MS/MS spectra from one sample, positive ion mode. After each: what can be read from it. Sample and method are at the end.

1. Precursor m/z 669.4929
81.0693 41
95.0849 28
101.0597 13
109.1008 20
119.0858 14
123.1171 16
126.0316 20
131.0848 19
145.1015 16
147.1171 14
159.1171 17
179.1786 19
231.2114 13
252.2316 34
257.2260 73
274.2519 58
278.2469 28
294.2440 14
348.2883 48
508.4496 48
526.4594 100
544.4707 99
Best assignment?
A weak lead: PE-Cer 35:4;O2, C37H69N2O6P, [M+H]+. (p = 0.53). RT = 21.3 min.
Assigned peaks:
m/z 544.4707 C35H62NO3+
m/z 526.4594 C35H60NO2+
m/z 508.4496 C35H58NO+
m/z 348.2883 C22H38NO2+
m/z 278.2469 C18H32NO+
m/z 274.2519 C19H32N+
m/z 257.2260 C19H29+
m/z 252.2316 C16H30NO+
m/z 179.1786 C13H23+
m/z 159.1171 C12H15+
m/z 147.1171 C11H15+
m/z 145.1015 C11H13+
m/z 131.0848 C10H11+
m/z 126.0316 C2H9NO3P+
m/z 123.1171 C9H15+
m/z 119.0858 C9H11+
m/z 109.1008 C8H13+
m/z 101.0597 C5H9O2+
m/z 95.0849 C7H11+
m/z 81.0693 C6H9+

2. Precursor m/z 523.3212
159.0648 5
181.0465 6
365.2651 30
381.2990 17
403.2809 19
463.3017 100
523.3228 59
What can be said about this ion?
C27H48NaO8+; most likely C27H48O8 as [M+Na]+. No structure assigned. (p = 1.00). RT = 21.2 min.
Ranked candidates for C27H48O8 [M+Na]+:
2,3-diacetyloxypropyl 12-acetyloxyoctadecanoate, CCCCCCC(CCCCCCCCCCC(=O)OCC(COC(C)=O)OC(C)=O)OC(C)=O 30%
1,3-diacetyloxypropan-2-yl 12-acetyloxyoctadecanoate, CCCCCCC(CCCCCCCCCCC(=O)OC(COC(C)=O)COC(C)=O)OC(C)=O 13%
CCCCCCCC(CCCCCCCCCC(=O)OCC(COC(C)=O)OC(C)=O)OC(C)=O 10%
2,3-diacetyloxypropyl 10-acetyloxyoctadecanoate, CCCCCCCCC(CCCCCCCCC(=O)OCC(COC(C)=O)OC(C)=O)OC(C)=O 5%
2,3-diacetyloxypropyl 3-acetyloxyoctadecanoate, CCCCCCCCCCCCCCCC(CC(=O)OCC(COC(C)=O)OC(C)=O)OC(C)=O 4%
not listed 38%
Assigned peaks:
m/z 523.3228 precursor
m/z 463.3017 C25H44NaO6+ (loss of C2H4O2)
m/z 403.2809 C23H40NaO4+
m/z 381.2990 C23H41O4+
m/z 365.2651 C20H38NaO4+
m/z 181.0465 C7H10NaO4+
m/z 159.0648 C7H11O4+

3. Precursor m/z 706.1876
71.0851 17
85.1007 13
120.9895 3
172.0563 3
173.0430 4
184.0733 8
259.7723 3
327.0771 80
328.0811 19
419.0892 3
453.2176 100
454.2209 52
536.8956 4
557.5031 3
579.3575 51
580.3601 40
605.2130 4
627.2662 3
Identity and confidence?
Small ions: 85.1007 C6H13+, 71.0851 C5H11+. RT = 21.1 min

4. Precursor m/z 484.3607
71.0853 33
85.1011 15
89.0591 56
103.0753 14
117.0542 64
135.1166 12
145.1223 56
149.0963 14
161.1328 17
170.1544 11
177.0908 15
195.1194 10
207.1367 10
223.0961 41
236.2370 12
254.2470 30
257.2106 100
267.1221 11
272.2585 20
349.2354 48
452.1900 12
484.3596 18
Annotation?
Best ion formula, uncertain: C27H50NO6+. (p = 0.57). RT = 21.1 min.
Assigned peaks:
m/z 484.3596 precursor
m/z 257.2106 C15H29O3+
m/z 254.2470 C16H32NO+
m/z 236.2370 C16H30N+
m/z 223.0961 C12H15O4+
m/z 207.1367 C13H19O2+
m/z 177.0908 C11H13O2+
m/z 161.1328 C12H17+
m/z 149.0963 C10H13O+
m/z 145.1223 C8H17O2+
m/z 135.1166 C10H15+
m/z 117.0542 C5H9O3+
m/z 103.0753 C5H11O2+
m/z 85.1011 C6H13+
m/z 71.0853 C5H11+

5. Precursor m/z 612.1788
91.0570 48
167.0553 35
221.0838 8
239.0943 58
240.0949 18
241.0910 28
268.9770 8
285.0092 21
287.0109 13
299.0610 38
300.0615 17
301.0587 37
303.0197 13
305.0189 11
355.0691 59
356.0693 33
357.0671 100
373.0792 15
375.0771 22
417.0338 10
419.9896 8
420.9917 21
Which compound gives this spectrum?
Small ions: 167.0553 C6H7N4O2+. RT = 21.3 min

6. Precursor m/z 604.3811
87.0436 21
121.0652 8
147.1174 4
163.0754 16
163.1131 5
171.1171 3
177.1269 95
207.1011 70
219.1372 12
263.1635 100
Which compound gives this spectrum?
Likely Cc1cc(CCC(=O)OCCOCCOCCOC(=O)CCc2cc(C)c(O)c(C(C)(C)C)c2)cc(C(C)(C)C)c1O (C34H50O8, [M+NH4]+). Class: Benzene and substituted derivatives. (p = 0.83). RT = 21.3 min.
Ranked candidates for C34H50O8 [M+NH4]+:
Cc1cc(CCC(=O)OCCOCCOCCOC(=O)CCc2cc(C)c(O)c(C(C)(C)C)c2)cc(C(C)(C)C)c1O 83%
not listed 17%
Assigned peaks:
m/z 263.1635 C16H23O3+ (*CCOC(=O)CCc1cc(C)c(O)c(C(C)(C)C)c1)
m/z 219.1372 C14H19O2+ (*C(=O)CCc1cc(C)c(O)c(C(C)(C)C)c1)
m/z 207.1011 C12H15O3+
m/z 177.1269 C12H17O+ (*Cc1cc(C)c(O)c(C(C)(C)C)c1)
m/z 163.0754 C10H11O2+
m/z 121.0652 C8H9O+
m/z 87.0436 C4H7O2+

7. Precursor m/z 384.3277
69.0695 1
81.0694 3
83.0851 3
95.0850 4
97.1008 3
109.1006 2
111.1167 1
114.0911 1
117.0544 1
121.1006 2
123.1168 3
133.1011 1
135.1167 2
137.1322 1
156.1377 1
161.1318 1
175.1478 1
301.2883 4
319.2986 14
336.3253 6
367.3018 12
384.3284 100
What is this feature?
Ranked ion formulas (unconfirmed): C23H46NOS+ (score 0.32, explains 97%). Losses from the precursor: NH3 to 367.3018, CH4S to 336.3253. Small ions: 161.1318 C12H17+, 156.1377 C9H18NO+, 137.1322 C10H17+, 135.1167 C10H15+, 133.1011 C10H13+, 123.1168 C9H15+, 121.1006 C9H13+, 117.0544 C5H9O3+, 114.0911 C6H12NO+, 111.1167 C8H15+, 109.1006 C8H13+, 97.1008 C7H13+, 95.0850 C7H11+, 83.0851 C6H11+, 81.0694 C6H9+, 69.0695 C5H9+. RT = 21.4 min

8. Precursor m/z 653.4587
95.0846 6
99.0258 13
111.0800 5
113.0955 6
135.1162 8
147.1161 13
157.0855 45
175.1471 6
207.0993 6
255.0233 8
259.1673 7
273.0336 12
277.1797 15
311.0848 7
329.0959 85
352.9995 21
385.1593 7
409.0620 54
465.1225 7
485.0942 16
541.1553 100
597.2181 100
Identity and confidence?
Best ion formula, uncertain: C34H67N2NaO6P+. Another ion of the same compound would help confirm this. Some main peaks are unassigned, so the spectrum may be mixed. RT = 21.3 min

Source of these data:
Source given for the study: environmental samples
Acquired on: LTQ Orbitrap Elite
Material: bulk seawater dissolved organic matter
Extract: solid phase extraction, PPL 200 mg
Dataset: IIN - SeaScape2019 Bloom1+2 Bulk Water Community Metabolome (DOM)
